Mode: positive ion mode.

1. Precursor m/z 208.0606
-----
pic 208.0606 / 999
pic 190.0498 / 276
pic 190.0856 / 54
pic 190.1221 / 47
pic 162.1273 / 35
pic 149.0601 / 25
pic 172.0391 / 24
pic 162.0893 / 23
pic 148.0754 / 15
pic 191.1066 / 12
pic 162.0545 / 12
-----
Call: Likely formula C10H9NO4 ([M+H]+, ion C10H10NO4+). Estimated probability 0.78. Elutes at 154 s.
Peak formulas, by exact mass: m/z 208.0606 precursor; m/z 190.0498 C10H8NO3+ (H2O lost); m/z 172.0391 C10H6NO2+ (2 H2O lost); m/z 162.0545 C9H8NO2+ (CH2O2 lost); m/z 149.0601 C9H9O2+ (CHNO2 lost)

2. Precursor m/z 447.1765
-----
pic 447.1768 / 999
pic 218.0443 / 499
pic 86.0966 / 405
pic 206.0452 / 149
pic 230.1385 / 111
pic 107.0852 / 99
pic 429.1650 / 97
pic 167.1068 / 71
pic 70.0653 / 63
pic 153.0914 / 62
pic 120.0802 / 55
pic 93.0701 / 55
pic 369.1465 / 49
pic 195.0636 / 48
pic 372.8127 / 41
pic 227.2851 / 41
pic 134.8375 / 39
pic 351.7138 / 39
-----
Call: Losses from the precursor: H2O to 429.1650. Tentative formulas, best first: C22H27N2O8+ 0.88. Top candidate: [M+H]+ of C22H26N2O8. Under C22H27N2O8+: peaks explained: 429.1650 C22H25N2O7+, 230.1385 C11H20NO4+, 218.0443 C11H8NO4+, 206.0452 C10H8NO4+, 167.1068 C10H15O2+, 153.0914 C9H13O2+, 120.0802 C8H10N+, 107.0852 C8H11+, 93.0701 C7H9+, 86.0966 C5H12N+, 70.0653 C4H8N+. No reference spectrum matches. Elutes at 167 s.

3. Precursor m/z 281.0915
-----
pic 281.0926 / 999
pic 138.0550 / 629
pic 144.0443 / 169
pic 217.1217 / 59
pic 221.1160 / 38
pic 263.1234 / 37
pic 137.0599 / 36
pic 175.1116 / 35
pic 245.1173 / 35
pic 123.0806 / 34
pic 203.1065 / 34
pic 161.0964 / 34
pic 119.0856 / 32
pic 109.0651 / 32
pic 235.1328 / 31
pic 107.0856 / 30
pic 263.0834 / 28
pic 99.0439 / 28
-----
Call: Fragments with one fitting formula: 138.0550 C7H8NO2+, 137.0599 C8H9O2+, 123.0806 C8H11O+, 119.0856 C9H11+, 109.0651 C7H9O+. Tentative formulas, best first: C16H13N2O3+ 0.33. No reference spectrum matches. Elutes at 169 s.

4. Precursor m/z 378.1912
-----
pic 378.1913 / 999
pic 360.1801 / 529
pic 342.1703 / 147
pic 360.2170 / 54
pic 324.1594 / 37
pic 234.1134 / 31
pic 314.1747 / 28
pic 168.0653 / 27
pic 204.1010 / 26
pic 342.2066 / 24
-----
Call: [M+H]+ of C20H27NO6; best candidate, uncertain: CNc1cc(O)c2c(c1)C=CCC(O)C(O)C(O)C=CC(C)C(C)OC2=O. Estimated probability 0.51. Elutes at 175 s.
Structure candidates for C20H27NO6 [M+H]+, most likely first: 0.51 CNc1cc(O)c2c(c1)C=CCC(O)C(O)C(O)C=CC(C)C(C)OC2=O; 0.49 none of these
Peak formulas, by exact mass: m/z 378.1913 precursor; m/z 360.1801 C20H26NO5+ (H2O lost); m/z 342.1703 C20H24NO4+ (2 H2O lost); m/z 324.1594 C20H22NO3+ (3 H2O lost); m/z 314.1747 C19H24NO3+ (CH2O2 + H2O lost); m/z 234.1134 C13H16NO3+ (C7H12O3 lost); m/z 168.0653 C8H10NO3+

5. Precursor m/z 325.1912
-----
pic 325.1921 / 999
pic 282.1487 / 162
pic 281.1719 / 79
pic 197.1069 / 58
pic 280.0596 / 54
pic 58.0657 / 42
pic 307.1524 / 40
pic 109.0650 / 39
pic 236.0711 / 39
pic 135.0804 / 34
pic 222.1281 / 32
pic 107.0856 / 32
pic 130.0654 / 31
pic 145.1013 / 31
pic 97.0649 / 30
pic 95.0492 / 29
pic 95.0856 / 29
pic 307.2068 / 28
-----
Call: Ion formula probably C20H25N2O2+. Estimated probability 0.61. Elutes at 187 s.
Peak formulas, by exact mass: m/z 325.1921 precursor; m/z 282.1487 C18H20NO2+ (C2H5N lost); m/z 222.1281 C16H16N+ (C4H9NO2 lost); m/z 197.1069 C13H13N2+ (C7H12O2 lost); m/z 135.0804 C9H11O+ (C11H14N2O lost); m/z 130.0654 C9H8N+ (C11H17NO2 lost); m/z 109.0650 C7H9O+; m/z 107.0856 C8H11+; m/z 97.0649 C6H9O+; m/z 95.0856 C7H11+; m/z 95.0492 C6H7O+; m/z 58.0657 C3H8N+

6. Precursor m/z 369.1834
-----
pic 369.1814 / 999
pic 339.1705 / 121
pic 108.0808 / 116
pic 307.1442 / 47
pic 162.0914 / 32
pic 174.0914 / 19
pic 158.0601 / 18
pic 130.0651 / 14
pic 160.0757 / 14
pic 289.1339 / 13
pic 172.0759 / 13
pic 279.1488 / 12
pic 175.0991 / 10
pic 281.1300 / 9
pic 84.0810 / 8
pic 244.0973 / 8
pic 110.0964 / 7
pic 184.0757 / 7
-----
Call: Fragments with one fitting formula: 130.0651 C9H8N+, 110.0964 C7H12N+, 108.0808 C7H10N+, 84.0810 C5H10N+. Formula: undetermined. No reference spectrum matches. Elutes at 189 s.

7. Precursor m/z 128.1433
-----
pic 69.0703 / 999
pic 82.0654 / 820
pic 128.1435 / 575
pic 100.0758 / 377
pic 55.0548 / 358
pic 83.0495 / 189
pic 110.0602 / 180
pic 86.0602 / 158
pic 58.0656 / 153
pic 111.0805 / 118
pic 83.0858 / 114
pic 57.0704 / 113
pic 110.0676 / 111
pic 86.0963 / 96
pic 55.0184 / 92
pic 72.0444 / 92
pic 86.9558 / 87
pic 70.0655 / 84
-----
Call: Likely formula C8H17N ([M+H]+, ion C8H18N+). Elutes at 190 s.

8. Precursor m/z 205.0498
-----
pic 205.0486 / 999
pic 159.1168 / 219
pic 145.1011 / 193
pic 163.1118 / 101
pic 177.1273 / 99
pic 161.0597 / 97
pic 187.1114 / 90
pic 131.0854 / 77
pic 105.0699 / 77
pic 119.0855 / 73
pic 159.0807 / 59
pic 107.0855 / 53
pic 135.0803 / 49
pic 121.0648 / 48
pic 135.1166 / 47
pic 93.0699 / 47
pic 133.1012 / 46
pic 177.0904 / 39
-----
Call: Ion formula probably C11H9O4+. This ion alone may not settle the call. Elutes at 190 s.

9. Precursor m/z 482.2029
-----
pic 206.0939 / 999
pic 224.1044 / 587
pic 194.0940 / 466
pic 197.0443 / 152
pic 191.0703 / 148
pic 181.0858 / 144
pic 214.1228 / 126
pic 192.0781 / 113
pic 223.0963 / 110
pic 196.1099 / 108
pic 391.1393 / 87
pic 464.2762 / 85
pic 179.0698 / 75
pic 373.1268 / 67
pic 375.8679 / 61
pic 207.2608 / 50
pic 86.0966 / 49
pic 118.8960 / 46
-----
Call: Tentative formulas, best first: C23H32NO10+ 0.68. Top candidate: [M+NH4]+ of C23H28O10. Under C23H32NO10+: assigned ions: 391.1393 C20H23O8+, 223.0963 C12H15O4+, 214.1228 C14H16NO+, 197.0443 C9H9O5+, 191.0703 C11H11O3+, 181.0858 C10H13O3+, 179.0698 C10H11O3+. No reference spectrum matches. Elutes at 193 s.

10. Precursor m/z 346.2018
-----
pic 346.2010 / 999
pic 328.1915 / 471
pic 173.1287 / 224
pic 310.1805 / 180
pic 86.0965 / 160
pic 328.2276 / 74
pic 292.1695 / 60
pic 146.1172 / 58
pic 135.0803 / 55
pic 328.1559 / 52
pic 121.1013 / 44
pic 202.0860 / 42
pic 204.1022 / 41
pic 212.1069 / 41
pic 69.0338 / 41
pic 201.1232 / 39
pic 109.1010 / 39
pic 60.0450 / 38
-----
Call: Ion formula probably C20H28NO4+. Estimated probability 0.87. Elutes at 194 s.
Peak formulas, by exact mass: m/z 346.2010 precursor; m/z 328.1915 C20H26NO3+ (H2O lost); m/z 310.1805 C20H24NO2+ (2 H2O lost); m/z 292.1695 C20H22NO+ (3 H2O lost); m/z 212.1069 C14H14NO+ (C6H14O3 lost); m/z 204.1022 C12H14NO2+ (C8H14O2 lost); m/z 202.0860 C12H12NO2+ (C8H16O2 lost); m/z 146.1172 C7H16NO2+; m/z 135.0803 C9H11O+; m/z 109.1010 C8H13+; m/z 86.0965 C5H12N+; m/z 69.0338 C4H5O+; m/z 60.0450 C2H6NO+

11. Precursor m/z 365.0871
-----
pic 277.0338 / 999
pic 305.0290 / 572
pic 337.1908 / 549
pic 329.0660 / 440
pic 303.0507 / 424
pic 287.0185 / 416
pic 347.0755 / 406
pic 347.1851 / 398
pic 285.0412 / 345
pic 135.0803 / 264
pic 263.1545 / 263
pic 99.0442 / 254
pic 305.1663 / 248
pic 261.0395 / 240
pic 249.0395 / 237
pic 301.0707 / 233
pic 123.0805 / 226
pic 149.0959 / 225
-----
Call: Ion formula probably C17H17O9+. Estimated probability 0.82. Elutes at 194 s.
Peak formulas, by exact mass: m/z 347.0755 C17H15O8+ (H2O lost); m/z 329.0660 C17H13O7+ (2 H2O lost); m/z 305.0290 C14H9O8+ (C3H8O lost); m/z 303.0507 C15H11O7+ (C2H6O2 lost); m/z 301.0707 C16H13O6+ (CH2O2 + H2O lost); m/z 277.0338 C13H9O7+ (C4H8O2 lost); m/z 261.0395 C13H9O6+ (C4H8O3 lost); m/z 249.0395 C12H9O6+ (C5H8O3 lost); m/z 149.0959 C10H13O+; m/z 135.0803 C9H11O+; m/z 123.0805 C8H11O+; m/z 99.0442 C5H7O2+

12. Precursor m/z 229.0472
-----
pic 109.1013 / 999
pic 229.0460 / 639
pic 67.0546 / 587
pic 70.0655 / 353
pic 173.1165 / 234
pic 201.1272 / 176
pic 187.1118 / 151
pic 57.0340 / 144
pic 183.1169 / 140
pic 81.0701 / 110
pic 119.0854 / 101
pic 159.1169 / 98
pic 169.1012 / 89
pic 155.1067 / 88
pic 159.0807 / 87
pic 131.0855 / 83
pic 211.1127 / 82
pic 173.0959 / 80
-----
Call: Fragments with one fitting formula: 70.0655 C4H8N+, 67.0546 C5H7+, 57.0340 C3H5O+. Often a marker: 70.0655 (proline immonium); isomers are possible. Formula: undetermined. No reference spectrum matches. Elutes at 195 s.

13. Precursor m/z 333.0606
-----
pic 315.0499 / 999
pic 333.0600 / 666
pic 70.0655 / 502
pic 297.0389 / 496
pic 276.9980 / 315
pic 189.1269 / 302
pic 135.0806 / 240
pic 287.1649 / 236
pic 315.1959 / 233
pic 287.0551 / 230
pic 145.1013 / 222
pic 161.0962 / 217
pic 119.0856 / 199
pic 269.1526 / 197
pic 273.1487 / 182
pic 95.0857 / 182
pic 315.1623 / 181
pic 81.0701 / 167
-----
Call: Losses from the precursor: H2O to 315.0499, 2 H2O to 297.0389, CH2O2 to 287.0551, C4H8 to 276.9980. Fragments with one fitting formula: 119.0856 C9H11+, 95.0857 C7H11+, 81.0701 C6H9+, 70.0655 C4H8N+. Often a marker: 70.0655 (proline immonium); isomers are possible. Formula: undetermined. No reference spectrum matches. Elutes at 197 s.

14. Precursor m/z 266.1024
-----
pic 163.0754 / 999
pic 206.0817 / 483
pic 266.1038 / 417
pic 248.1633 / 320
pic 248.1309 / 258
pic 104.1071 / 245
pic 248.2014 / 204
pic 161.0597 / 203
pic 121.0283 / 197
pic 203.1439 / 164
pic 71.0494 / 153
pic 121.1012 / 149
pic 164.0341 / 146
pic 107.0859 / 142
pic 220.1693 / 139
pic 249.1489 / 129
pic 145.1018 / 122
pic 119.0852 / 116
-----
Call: Ion formula probably C13H16NO5+. Estimated probability 0.59. Elutes at 205 s.
Peak formulas, by exact mass: m/z 266.1038 precursor; m/z 206.0817 C11H12NO3+ (C2H4O2 lost); m/z 164.0341 C8H6NO3+ (C5H10O2 lost); m/z 163.0754 C10H11O2+ (C3H5NO3 lost); m/z 161.0597 C10H9O2+ (C3H7NO3 lost); m/z 121.0283 C7H5O2+ (C6H11NO3 lost); m/z 119.0852 C9H11+ (C4H5NO5 lost); m/z 107.0859 C8H11+ (C5H5NO5 lost); m/z 71.0494 C4H7O+ (C9H9NO4 lost)

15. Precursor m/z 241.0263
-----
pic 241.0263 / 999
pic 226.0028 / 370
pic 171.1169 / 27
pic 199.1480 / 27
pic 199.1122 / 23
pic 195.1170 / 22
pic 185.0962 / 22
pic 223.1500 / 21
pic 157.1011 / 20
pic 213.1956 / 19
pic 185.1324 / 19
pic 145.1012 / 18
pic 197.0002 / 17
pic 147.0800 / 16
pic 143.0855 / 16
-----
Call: Formula: undetermined. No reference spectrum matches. Elutes at 231 s.

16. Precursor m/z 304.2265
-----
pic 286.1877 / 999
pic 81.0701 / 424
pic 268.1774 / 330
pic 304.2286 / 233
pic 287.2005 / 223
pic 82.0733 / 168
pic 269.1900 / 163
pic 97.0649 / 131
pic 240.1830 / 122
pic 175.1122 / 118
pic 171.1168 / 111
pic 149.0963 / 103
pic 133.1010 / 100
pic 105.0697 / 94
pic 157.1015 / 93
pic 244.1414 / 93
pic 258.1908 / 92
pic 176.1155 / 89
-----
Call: Losses from the precursor: NH3 to 287.2005, H2O + NH3 to 269.1900. Fragments with one fitting formula: 149.0963 C10H13O+, 105.0697 C8H9+, 97.0649 C6H9O+, 81.0701 C6H9+. Formula: undetermined. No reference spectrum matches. Elutes at 240 s.

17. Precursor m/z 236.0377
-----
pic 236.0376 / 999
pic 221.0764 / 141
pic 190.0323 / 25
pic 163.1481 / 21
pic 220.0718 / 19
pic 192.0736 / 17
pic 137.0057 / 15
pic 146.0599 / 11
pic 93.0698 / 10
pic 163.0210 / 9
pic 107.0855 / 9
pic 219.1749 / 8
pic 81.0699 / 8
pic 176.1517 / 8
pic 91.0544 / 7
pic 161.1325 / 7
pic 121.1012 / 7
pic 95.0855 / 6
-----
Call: Losses from the precursor: CH2O2 to 190.0323. Fragments with one fitting formula: 93.0698 C7H9+, 91.0544 C7H7+. Formula: undetermined. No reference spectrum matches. Elutes at 252 s.

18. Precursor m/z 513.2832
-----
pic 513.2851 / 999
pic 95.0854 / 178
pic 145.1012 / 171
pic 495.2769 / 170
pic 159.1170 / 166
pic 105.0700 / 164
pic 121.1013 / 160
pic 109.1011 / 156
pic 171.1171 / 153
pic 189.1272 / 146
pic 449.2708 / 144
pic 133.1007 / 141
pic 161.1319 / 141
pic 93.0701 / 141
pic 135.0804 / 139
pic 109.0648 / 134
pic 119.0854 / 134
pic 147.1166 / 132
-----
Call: Ion formula probably C28H42NaO7+. This ion alone may not settle the call. Estimated probability 0.65. Elutes at 253 s.
Peak formulas, by exact mass: m/z 513.2851 precursor; m/z 189.1272 C13H17O+; m/z 135.0804 C9H11O+; m/z 119.0854 C9H11+; m/z 109.1011 C8H13+; m/z 109.0648 C7H9O+; m/z 105.0700 C8H9+; m/z 95.0854 C7H11+; m/z 93.0701 C7H9+

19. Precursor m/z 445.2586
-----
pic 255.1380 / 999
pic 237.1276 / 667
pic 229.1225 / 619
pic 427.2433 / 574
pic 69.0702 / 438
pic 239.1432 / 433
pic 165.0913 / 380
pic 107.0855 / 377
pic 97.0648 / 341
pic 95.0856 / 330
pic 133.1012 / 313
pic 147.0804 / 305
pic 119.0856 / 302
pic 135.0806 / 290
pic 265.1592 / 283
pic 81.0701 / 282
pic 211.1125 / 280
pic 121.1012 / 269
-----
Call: Ion formula probably C26H37O6+. Estimated probability 0.83. Elutes at 278 s.
Peak formulas, by exact mass: m/z 265.1592 C19H21O+ (C7H16O5 lost); m/z 255.1380 C17H19O2+ (C9H18O4 lost); m/z 239.1432 C17H19O+; m/z 237.1276 C17H17O+; m/z 229.1225 C15H17O2+; m/z 211.1125 C15H15O+; m/z 165.0913 C10H13O2+; m/z 147.0804 C10H11O+; m/z 135.0806 C9H11O+; m/z 119.0856 C9H11+; m/z 107.0855 C8H11+; m/z 97.0648 C6H9O+; m/z 95.0856 C7H11+; m/z 81.0701 C6H9+; m/z 69.0702 C5H9+

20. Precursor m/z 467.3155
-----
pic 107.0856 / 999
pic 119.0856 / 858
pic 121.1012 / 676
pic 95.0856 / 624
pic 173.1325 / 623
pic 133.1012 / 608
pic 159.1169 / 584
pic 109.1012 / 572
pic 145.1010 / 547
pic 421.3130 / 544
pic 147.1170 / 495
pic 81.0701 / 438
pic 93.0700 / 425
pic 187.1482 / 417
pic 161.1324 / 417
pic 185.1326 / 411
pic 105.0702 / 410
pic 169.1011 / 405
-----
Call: Fragments with one fitting formula: 169.1011 C13H13+, 119.0856 C9H11+, 109.1012 C8H13+, 107.0856 C8H11+, 105.0702 C8H9+, 95.0856 C7H11+, 93.0700 C7H9+, 81.0701 C6H9+. Formula: undetermined. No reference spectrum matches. Elutes at 279 s.

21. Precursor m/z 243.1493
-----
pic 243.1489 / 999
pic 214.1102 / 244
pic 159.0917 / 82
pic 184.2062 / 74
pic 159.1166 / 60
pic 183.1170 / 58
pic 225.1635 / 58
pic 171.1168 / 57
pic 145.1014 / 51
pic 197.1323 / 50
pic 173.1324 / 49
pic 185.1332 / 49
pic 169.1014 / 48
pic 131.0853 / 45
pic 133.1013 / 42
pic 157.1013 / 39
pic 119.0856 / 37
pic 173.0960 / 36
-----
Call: Ion formula probably C15H19N2O+. Estimated probability 0.68. Elutes at 285 s.
Peak formulas, by exact mass: m/z 243.1489 precursor; m/z 214.1102 C13H14N2O+•; m/z 185.1332 C14H17+ (CH2N2O lost); m/z 183.1170 C14H15+ (CH4N2O lost); m/z 173.0960 C12H13O+ (C3H6N2 lost); m/z 169.1014 C13H13+ (C2H6N2O lost); m/z 159.0917 C10H11N2+ (C5H8O lost); m/z 119.0856 C9H11+ (C6H8N2O lost)

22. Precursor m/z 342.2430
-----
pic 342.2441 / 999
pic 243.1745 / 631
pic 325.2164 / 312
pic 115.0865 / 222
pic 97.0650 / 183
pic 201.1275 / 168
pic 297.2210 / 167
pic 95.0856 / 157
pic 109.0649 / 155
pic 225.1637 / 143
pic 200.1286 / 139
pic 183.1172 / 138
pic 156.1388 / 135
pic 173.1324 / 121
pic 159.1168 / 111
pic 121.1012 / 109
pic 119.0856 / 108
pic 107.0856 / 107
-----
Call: Ion formula probably C22H32NO2+. Estimated probability 0.86. Elutes at 294 s.
Peak formulas, by exact mass: m/z 342.2441 precursor; m/z 325.2164 C22H29O2+ (NH3 lost); m/z 297.2210 C21H29O+ (CH3NO lost); m/z 243.1745 C17H23O+ (C5H9NO lost); m/z 225.1637 C17H21+ (C5H11NO2 lost); m/z 201.1275 C14H17O+ (C8H15NO lost); m/z 183.1172 C14H15+ (C8H17NO2 lost); m/z 156.1388 C9H18NO+ (C13H14O lost); m/z 119.0856 C9H11+; m/z 109.0649 C7H9O+; m/z 107.0856 C8H11+; m/z 97.0650 C6H9O+; m/z 95.0856 C7H11+

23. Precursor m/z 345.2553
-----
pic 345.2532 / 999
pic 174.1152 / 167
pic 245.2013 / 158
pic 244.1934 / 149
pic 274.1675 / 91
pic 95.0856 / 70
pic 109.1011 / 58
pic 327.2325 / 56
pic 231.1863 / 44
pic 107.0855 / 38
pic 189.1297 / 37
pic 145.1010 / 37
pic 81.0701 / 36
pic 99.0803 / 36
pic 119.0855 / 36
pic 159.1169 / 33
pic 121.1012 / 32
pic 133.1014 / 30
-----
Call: Fragments with one fitting formula: 119.0855 C9H11+, 109.1011 C8H13+, 107.0855 C8H11+, 99.0803 C6H11O+, 95.0856 C7H11+, 81.0701 C6H9+. Formula: undetermined. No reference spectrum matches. Elutes at 294 s.

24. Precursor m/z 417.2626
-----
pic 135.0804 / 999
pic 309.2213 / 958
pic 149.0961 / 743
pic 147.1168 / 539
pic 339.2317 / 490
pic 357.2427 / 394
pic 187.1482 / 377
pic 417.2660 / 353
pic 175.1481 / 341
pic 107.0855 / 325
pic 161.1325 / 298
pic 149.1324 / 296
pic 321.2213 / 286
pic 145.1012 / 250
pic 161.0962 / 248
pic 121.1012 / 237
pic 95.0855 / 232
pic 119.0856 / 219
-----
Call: Losses from the precursor: C2H4O2 to 357.2427. Tentative formulas, best first: C25H37O5+ 0.89. Under C25H37O5+: assigned ions: 357.2427 C23H33O3+, 339.2317 C23H31O2+, 321.2213 C23H29O+, 309.2213 C22H29O+, 161.0962 C11H13O+, 149.0961 C10H13O+, 135.0804 C9H11O+, 119.0856 C9H11+, 107.0855 C8H11+, 95.0855 C7H11+. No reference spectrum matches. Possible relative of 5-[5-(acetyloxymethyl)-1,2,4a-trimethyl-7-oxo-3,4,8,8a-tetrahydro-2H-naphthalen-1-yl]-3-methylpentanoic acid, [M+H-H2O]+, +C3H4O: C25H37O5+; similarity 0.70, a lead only. Elutes at 304 s.

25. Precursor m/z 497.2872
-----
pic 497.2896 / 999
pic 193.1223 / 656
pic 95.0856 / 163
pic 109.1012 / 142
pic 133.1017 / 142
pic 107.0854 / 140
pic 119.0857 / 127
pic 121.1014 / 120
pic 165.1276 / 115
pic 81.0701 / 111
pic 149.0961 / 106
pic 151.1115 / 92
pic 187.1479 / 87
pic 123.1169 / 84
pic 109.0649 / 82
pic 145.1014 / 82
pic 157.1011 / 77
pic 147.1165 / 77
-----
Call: Ion formula probably C23H46O9P+. This ion alone may not settle the call. Estimated probability 0.59. Elutes at 311 s.
Peak formulas, by exact mass: m/z 497.2896 precursor; m/z 193.1223 C12H17O2+; m/z 165.1276 C11H17O+; m/z 151.1115 C10H15O+; m/z 149.0961 C10H13O+; m/z 119.0857 C9H11+; m/z 109.1012 C8H13+; m/z 109.0649 C7H9O+; m/z 107.0854 C8H11+; m/z 95.0856 C7H11+; m/z 81.0701 C6H9+

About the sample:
Source given for the study: environmental samples
Acquired on: Q Exactive
Preparation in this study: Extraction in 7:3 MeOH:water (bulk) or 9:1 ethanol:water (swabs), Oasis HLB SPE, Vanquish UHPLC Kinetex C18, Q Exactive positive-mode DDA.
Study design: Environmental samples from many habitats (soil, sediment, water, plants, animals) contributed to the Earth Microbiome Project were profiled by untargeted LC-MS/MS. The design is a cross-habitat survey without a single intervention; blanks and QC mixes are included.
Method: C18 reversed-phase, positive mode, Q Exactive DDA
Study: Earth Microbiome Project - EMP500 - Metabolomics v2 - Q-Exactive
